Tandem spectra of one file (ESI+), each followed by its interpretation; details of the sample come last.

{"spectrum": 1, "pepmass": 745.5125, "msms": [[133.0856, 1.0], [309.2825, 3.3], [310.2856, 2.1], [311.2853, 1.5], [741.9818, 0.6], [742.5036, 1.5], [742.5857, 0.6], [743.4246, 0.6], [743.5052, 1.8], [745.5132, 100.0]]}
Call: The ion is C38H74NaO12+. Another ion of the same compound would help confirm this. Observed at 8.5 min.

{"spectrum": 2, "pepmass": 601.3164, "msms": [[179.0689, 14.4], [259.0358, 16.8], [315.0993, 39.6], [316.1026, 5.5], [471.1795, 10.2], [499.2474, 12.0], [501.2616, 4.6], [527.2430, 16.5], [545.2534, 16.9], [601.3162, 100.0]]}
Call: Ion C28H51NaO10P+, likely [M+Na]+ of C28H51O10P; structure open. A better scan would help confirm this. Observed at 8.2 min.
Peak formulas, by exact mass: 601.3162 precursor; 545.2534 C24H43NaO10P+ loss of C4H8; 527.2430 C24H41NaO9P+ loss of C4H10O; 471.1795 C20H33NaO9P+ loss of C8H18O

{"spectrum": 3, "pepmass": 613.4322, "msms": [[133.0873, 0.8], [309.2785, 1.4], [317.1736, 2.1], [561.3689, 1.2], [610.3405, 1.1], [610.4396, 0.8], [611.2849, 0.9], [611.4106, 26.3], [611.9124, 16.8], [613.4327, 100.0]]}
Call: The ion is C32H62NaO9+. Another ion of the same compound would help confirm this. Observed at 8.6 min.

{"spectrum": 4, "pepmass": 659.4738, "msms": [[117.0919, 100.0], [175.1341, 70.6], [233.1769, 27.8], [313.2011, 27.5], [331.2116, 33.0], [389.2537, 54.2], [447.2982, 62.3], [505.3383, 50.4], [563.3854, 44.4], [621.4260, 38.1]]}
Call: Tentative formulas, best first: C36H67O10+ (score 0.40, explains 83%). Observed at 8.8 min.

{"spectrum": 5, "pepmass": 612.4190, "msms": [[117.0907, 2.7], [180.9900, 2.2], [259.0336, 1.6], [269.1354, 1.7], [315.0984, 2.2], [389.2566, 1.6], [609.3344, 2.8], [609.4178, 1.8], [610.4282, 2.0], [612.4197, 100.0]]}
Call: Unassigned. Observed at 8.4 min.

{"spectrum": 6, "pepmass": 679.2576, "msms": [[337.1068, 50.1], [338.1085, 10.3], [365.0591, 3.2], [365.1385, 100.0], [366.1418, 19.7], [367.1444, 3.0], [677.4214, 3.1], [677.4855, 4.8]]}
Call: Tentative formulas, best first: C31H44NaO15+ (score 0.15, explains 78%). Observed at 8.2 min.

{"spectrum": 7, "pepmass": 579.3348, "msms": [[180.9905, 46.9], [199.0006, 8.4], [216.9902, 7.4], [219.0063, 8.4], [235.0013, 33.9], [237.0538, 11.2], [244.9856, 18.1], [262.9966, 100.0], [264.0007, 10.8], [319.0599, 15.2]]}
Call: Ion C28H52O10P+, likely [M+H]+ of C28H51O10P; structure open. A better scan would help confirm this. Observed at 8.2 min.
Candidates for C28H51O10P [M+H]+, with the chance of each: 13% CCCCOC(=O)CC(C(=O)OCCCC)P(=O)(OCCCC)C(CC(=O)OCCCC)C(=O)OCCCC (in silico); 87% none of these
Peak formulas, by exact mass: 244.9856 C8H6O7P+; 216.9902 C7H6O6P+; 180.9905 C4H6O6P+

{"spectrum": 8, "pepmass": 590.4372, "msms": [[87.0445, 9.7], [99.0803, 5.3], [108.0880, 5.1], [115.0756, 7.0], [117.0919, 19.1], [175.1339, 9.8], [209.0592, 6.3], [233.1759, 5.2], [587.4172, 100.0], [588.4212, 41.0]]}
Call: By mass alone: 87.0445 C4H7O2+. Tentative formulas, best first: C30H60N3O8+ (score 0.21, explains 81%). Observed at 8.4 min.

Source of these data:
Source: Homo sapiens
Mass spectrometer: maXis
Preparation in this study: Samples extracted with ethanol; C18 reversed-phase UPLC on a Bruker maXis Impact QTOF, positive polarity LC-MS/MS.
Method: C18 RP-UPLC maXis Impact positive mode
Material: oral cavity swab
Clinical group: healthy late preterm infant
